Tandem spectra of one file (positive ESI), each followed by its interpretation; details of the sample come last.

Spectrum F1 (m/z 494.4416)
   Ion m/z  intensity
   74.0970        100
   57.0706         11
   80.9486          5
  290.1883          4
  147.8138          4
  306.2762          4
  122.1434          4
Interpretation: Fragments with one fitting formula: 74.0970 C4H12N+, 57.0706 C4H9+. Formula: undetermined. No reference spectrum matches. RT = 11.3 min

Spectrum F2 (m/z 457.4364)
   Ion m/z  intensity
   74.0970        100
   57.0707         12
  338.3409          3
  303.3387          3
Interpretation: Fragments with one fitting formula: 74.0970 C4H12N+. Formula candidates: C27H57N2O3+, score 0.42. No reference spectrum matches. RT = 11.1 min

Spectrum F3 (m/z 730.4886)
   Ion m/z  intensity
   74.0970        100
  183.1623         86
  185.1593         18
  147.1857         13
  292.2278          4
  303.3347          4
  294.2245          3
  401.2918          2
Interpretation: Fragments with one fitting formula: 74.0970 C4H12N+. Formula candidates: C42H68NO9+, score 0.55. If right, neutral C42H67NO9, [M+H]+. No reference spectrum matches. RT = 11.3 min

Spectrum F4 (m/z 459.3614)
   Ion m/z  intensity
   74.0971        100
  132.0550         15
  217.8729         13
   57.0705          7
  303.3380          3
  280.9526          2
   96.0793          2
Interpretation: Fragments with one fitting formula: 74.0971 C4H12N+, 57.0705 C4H9+. Formula candidates: C25H51N2O3S+, score 0.17. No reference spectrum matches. RT = 11.0 min

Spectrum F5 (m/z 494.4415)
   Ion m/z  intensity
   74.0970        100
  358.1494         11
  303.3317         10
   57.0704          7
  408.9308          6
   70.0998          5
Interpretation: Fragments with one fitting formula: 74.0970 C4H12N+, 57.0704 C4H9+. Formula: undetermined. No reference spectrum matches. RT = 11.8 min

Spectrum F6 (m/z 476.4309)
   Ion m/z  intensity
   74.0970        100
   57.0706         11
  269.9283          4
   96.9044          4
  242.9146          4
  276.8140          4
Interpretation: Best ion formula, uncertain: C27H58NO5+. A better scan would help confirm this. RT = 11.5 min.
Peak assignments: 57.0706 C4H9+

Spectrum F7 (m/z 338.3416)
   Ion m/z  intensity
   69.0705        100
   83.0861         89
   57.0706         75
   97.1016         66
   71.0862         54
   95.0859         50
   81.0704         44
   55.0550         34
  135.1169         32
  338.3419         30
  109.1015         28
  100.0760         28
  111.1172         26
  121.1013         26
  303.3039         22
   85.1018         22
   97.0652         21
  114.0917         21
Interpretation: C22H44NO+; most likely C22H43NO as [M+H]+. No structure assigned. RT = 11.8 min.
Peak assignments: 55.0550 C4H7+; 57.0706 C4H9+; 69.0705 C5H9+; 71.0862 C5H11+; 81.0704 C6H9+; 83.0861 C6H11+; 85.1018 C6H13+; 95.0859 C7H11+; 97.0652 C6H9O+; 97.1016 C7H13+; 100.0760 C5H10NO+; 109.1015 C8H13+; 111.1172 C8H15+; 114.0917 C6H12NO+; 121.1013 C9H13+; 135.1169 C10H15+; 338.3419 C22H44NO+ (precursor)

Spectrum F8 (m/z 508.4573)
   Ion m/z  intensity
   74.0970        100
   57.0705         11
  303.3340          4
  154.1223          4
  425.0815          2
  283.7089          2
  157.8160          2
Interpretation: Fragments with one fitting formula: 74.0970 C4H12N+, 57.0705 C4H9+. Formula: undetermined. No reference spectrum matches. RT = 11.0 min

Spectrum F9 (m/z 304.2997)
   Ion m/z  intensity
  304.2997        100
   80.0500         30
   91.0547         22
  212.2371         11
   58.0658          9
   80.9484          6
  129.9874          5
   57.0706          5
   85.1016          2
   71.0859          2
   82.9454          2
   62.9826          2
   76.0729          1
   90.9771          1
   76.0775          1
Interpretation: [M]+ of C21H38N; probably Benzododecinium, CCCCCCCCCCCC[N+](C)(C)Cc1ccccc1 or a near isomer. RT = 11.4 min.
Peak assignments: 57.0706 C4H9+; 58.0658 C3H8N+; 71.0859 C5H11+; 80.0500 C5H6N+; 85.1016 C6H13+; 91.0547 C7H7+; 212.2371 C14H30N+ loss of C7H8; 304.2997 C21H38N+ (precursor)
Candidates for C21H38N [M]+, with the chance of each: 71% Benzododecinium, CCCCCCCCCCCC[N+](C)(C)Cc1ccccc1; 6% Cetylpyridinium, CCCCCCCCCCCCCCCC[n+]1ccccc1; 23% not listed

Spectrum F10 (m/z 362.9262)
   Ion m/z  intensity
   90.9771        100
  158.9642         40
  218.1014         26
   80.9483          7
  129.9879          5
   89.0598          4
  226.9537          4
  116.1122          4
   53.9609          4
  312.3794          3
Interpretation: Likely salt cluster ion: C5H5O10Na6+. RT = 11.8 min

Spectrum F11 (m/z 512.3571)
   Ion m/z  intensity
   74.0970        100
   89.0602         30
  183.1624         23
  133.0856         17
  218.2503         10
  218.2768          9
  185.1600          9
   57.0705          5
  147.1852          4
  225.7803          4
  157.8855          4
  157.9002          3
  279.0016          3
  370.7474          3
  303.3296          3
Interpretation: Fragments with one fitting formula: 89.0602 C4H9O2+, 74.0970 C4H12N+. Formula candidates: C28H50NO7+, score 0.20. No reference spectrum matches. RT = 11.3 min

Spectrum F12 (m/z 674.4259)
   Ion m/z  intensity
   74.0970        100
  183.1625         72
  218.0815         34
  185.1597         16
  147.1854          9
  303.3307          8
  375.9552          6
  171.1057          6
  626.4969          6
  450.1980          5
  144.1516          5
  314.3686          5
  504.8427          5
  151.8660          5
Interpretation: Fragments with one fitting formula: 74.0970 C4H12N+. Formula candidates: C38H60NO9+, score 0.47. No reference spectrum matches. RT = 11.2 min

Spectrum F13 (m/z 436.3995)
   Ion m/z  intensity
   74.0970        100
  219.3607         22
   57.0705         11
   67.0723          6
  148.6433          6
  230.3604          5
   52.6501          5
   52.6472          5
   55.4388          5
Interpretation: The ion is C24H54NO5+. A better scan would help confirm this. RT = 11.3 min.
Peak assignments: 57.0705 C4H9+

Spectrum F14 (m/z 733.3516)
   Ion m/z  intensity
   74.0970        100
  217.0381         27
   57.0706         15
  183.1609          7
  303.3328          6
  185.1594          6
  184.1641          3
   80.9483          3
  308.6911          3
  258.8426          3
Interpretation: Fragments with one fitting formula: 74.0970 C4H12N+, 57.0706 C4H9+. Formula: undetermined. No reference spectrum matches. RT = 11.4 min

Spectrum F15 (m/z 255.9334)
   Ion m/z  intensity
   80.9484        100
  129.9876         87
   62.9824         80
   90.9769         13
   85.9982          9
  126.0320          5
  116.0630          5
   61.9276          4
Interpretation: Likely inorganic or metal-containing ion. RT = 11.5 min

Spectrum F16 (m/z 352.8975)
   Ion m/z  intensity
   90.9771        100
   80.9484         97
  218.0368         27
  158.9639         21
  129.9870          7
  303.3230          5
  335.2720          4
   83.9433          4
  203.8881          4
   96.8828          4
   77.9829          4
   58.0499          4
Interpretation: Likely inorganic or metal-containing ion. RT = 11.9 min

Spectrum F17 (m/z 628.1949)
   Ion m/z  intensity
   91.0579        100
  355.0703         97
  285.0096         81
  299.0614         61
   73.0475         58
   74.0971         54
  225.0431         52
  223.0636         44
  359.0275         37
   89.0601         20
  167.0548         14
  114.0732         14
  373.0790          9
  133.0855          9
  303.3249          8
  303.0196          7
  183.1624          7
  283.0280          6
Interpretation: Likely siloxane background ion. RT = 11.1 min

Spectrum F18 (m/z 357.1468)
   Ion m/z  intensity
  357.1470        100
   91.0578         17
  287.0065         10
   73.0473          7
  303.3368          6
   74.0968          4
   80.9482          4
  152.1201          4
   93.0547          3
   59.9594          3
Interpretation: Fragments with one fitting formula: 93.0547 C3H9O3+, 74.0968 C4H12N+. Formula: undetermined. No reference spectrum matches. RT = 11.6 min

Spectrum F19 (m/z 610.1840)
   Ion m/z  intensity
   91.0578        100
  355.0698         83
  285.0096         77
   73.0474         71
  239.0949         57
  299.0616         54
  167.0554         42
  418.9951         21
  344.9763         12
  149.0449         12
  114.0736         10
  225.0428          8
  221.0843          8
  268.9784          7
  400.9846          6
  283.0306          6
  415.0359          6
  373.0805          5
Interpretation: Likely siloxane background ion. RT = 11.6 min

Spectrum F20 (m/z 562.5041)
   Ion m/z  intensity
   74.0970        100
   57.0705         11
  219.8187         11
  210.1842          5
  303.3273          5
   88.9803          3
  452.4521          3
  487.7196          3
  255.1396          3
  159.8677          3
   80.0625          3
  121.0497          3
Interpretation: Fragments with one fitting formula: 74.0970 C4H12N+, 57.0705 C4H9+. Formula candidates: C32H68NO6+, score 0.70. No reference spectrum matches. RT = 11.4 min

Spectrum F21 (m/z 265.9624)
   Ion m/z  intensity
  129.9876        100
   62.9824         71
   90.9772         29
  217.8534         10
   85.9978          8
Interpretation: Likely inorganic or metal-containing ion. RT = 11.8 min

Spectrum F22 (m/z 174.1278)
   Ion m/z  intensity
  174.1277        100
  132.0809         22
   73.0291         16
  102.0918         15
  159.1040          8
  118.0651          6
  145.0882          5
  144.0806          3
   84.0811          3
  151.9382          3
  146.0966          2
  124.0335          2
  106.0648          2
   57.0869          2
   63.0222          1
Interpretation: Likely 2,2,4-Trimethyl-1,2-dihydroquinoline, CC1=CC(C)(C)Nc2ccccc21 (C12H15N, [M+H]+). RT = 11.3 min.
Peak assignments: 63.0222 C5H3+; 84.0811 C5H10N+ loss of C7H6; 106.0648 C7H8N+ loss of C5H8; 118.0651 C8H8N+ loss of C4H8; 132.0809 C9H10N+ loss of C3H6; 144.0806 C10H10N+ loss of C2H6; 145.0882 C10H11N+•; 146.0966 C10H12N+ loss of C2H4; 159.1040 C11H13N+•; 174.1277 C12H16N+ (precursor)
Candidates for C12H15N [M+H]+, with the chance of each: 76% 2,2,4-Trimethyl-1,2-dihydroquinoline, CC1=CC(C)(C)Nc2ccccc21; 24% not listed

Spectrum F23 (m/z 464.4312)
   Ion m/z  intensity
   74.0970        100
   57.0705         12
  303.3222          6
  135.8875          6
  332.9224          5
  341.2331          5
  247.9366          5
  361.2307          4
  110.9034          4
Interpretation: Fragments with one fitting formula: 74.0970 C4H12N+, 57.0705 C4H9+. Formula: undetermined. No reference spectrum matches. RT = 11.3 min

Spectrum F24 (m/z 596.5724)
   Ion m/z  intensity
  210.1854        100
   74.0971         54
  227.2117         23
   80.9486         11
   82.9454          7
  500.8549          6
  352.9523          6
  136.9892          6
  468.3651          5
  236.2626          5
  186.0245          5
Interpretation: Fragments with one fitting formula: 74.0971 C4H12N+. Formula candidates: C36H74N3O3+, score 0.25. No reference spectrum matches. RT = 11.6 min

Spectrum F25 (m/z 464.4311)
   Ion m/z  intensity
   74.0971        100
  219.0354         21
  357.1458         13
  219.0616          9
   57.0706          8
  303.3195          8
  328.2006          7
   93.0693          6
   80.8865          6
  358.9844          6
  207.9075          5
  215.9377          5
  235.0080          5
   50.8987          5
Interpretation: The ion is C26H58NO5+. A better scan would help confirm this. RT = 11.9 min.
Peak assignments: 57.0706 C4H9+; 93.0693 C7H9+

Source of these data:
Source given for the study: environmental samples
Mass spectrometer: Q Exactive
Setting: CTD cast seawater
Method: LC-MS/MS positive mode, Q Exactive
Material: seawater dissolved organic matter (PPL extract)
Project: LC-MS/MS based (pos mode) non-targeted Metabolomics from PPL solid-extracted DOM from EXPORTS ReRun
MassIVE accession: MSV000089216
